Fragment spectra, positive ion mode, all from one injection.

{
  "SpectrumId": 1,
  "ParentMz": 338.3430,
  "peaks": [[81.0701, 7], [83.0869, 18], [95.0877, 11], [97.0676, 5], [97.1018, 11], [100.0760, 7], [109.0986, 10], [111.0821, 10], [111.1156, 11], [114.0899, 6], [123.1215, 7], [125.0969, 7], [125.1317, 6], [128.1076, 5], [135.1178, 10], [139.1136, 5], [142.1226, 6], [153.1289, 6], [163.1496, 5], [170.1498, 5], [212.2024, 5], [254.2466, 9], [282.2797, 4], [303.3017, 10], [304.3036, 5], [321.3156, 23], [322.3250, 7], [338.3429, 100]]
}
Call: Composition C22H44NO+; not identified further. This scan alone may not settle the call. RT = 7.5 min

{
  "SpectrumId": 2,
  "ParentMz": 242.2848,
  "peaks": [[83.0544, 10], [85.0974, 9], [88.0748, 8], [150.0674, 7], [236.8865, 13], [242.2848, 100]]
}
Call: Best ion formula, uncertain: C16H36N+. RT = 7.0 min

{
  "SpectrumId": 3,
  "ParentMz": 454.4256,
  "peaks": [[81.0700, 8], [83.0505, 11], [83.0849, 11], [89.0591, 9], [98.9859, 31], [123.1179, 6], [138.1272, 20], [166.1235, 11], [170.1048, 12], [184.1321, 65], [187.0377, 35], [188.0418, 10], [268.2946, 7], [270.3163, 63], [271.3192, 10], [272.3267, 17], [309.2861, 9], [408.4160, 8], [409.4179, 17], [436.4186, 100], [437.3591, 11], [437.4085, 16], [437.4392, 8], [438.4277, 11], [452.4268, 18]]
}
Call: Composition C28H56NO3+; not identified further. RT = 7.4 min

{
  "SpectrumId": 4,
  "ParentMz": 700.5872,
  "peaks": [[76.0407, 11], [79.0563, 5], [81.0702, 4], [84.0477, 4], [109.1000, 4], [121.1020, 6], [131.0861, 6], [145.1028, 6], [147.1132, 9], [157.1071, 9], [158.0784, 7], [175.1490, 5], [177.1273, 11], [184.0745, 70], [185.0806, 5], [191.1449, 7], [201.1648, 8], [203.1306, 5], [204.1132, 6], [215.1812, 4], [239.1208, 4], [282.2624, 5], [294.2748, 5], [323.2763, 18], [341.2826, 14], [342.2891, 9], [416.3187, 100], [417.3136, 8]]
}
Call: Not annotated. RT = 7.5 min

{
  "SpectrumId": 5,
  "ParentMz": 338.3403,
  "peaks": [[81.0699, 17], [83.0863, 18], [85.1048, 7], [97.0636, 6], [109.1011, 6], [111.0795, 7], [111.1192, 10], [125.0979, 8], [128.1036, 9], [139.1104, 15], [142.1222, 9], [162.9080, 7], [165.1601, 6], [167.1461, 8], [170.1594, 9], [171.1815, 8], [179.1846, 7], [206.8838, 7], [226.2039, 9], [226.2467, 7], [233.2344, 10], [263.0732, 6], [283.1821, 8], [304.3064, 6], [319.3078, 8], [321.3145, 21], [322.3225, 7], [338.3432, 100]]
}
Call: Best ion formula, uncertain: C22H44NO+. RT = 6.9 min

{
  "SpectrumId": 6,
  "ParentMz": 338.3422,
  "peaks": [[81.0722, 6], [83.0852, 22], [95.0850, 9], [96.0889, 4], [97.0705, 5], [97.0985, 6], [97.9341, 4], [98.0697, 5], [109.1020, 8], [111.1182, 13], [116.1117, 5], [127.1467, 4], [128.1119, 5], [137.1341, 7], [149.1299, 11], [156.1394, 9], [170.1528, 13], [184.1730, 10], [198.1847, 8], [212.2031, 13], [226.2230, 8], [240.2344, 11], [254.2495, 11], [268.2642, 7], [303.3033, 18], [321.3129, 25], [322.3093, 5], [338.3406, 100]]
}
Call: Composition C22H44NO+; not identified further. This scan alone may not settle the call. RT = 7.5 min

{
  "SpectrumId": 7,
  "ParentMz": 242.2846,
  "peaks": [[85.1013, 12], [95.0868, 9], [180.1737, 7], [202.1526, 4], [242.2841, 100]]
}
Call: Composition C16H36N+; not identified further. This scan alone may not settle the call. RT = 7.2 min

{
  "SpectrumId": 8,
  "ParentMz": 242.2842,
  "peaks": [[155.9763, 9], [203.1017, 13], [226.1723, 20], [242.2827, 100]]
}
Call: Composition C16H36N+; not identified further. RT = 5.1 min

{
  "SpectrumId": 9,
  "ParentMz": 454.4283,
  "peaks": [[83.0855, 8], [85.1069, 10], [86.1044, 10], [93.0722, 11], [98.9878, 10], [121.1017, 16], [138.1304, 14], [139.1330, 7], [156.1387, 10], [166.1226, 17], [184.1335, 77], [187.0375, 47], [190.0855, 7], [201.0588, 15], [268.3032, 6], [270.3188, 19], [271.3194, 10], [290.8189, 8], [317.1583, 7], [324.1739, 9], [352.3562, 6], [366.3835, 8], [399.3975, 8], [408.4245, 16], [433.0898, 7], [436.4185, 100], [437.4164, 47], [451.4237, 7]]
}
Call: Composition C28H56NO3+; not identified further. This scan alone may not settle the call. RT = 7.4 min

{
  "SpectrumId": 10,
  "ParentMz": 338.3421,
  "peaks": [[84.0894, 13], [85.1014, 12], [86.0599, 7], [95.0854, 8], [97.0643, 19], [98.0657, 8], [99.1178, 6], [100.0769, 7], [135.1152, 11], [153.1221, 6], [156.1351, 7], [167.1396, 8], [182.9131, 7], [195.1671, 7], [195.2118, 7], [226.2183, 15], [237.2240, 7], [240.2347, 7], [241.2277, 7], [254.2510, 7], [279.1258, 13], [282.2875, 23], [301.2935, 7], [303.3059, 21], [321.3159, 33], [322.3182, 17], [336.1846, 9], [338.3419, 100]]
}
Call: Tentatively the lipid FA 22:1 amide (C22H43NO, [M+H]+). RT = 7.4 min

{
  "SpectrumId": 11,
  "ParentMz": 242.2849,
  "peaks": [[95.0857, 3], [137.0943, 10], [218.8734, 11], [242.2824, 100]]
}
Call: Best ion formula, uncertain: C16H36N+. This scan alone may not settle the call. RT = 7.3 min

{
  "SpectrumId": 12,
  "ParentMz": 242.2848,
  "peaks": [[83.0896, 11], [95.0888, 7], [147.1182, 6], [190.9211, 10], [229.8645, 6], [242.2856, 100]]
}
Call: Best ion formula, uncertain: C16H36N+. RT = 5.7 min

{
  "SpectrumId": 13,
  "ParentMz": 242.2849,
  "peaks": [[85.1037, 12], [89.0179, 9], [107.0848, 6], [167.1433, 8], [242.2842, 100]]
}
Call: Composition C16H36N+; not identified further. This scan alone may not settle the call. RT = 6.0 min

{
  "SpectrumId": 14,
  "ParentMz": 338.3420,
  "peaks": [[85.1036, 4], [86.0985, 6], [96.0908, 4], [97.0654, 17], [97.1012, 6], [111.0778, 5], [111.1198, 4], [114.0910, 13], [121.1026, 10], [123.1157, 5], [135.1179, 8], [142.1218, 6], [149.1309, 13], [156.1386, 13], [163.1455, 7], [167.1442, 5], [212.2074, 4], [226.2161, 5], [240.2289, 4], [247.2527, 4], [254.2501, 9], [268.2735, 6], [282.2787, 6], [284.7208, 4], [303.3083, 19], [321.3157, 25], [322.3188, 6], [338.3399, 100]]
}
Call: Composition C22H44NO+; not identified further. This scan alone may not settle the call. RT = 7.5 min

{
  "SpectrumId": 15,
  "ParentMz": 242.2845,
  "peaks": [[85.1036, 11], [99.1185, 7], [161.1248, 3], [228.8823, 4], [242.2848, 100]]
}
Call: Composition C16H36N+; not identified further. This scan alone may not settle the call. RT = 5.3 min

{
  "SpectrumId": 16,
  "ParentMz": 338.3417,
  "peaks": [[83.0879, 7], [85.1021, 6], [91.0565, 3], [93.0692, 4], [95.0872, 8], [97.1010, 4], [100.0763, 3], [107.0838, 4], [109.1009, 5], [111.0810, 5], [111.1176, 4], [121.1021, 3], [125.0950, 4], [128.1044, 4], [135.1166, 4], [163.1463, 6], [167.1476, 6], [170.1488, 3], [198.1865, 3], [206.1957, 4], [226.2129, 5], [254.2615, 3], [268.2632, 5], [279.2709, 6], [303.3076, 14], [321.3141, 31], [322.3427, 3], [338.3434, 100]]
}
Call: Composition C22H44NO+; not identified further. This scan alone may not settle the call. RT = 7.5 min.
Peak assignments: 85.1021 C6H13+; 93.0692 C7H9+; 97.1010 C7H13+; 100.0763 C5H10NO+; 109.1009 C8H13+; 111.0810 C7H11O+; 111.1176 C8H15+; 121.1021 C9H13+; 125.0950 C8H13O+; 135.1166 C10H15+; 268.2632 C17H34NO+ (loss of C5H10); 321.3141 C22H41O+ (loss of NH3); 338.3434 precursor

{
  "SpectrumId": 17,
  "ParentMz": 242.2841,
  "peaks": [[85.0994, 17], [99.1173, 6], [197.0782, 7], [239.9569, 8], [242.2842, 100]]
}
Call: Composition C16H36N+; not identified further. This scan alone may not settle the call. RT = 5.5 min

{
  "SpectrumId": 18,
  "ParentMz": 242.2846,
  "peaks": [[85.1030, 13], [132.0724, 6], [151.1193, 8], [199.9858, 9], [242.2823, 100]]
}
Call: Best ion formula, uncertain: C16H36N+. RT = 6.8 min

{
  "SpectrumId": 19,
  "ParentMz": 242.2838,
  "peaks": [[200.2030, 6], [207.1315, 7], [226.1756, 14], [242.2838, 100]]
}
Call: Best ion formula, uncertain: C16H36N+. RT = 4.9 min

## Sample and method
Acquired on: maXis
Run type: blank
Method: RP C18 LC-MS/MS positive, maXis qTOF
Title: AMG 500 antibiotics 09222016
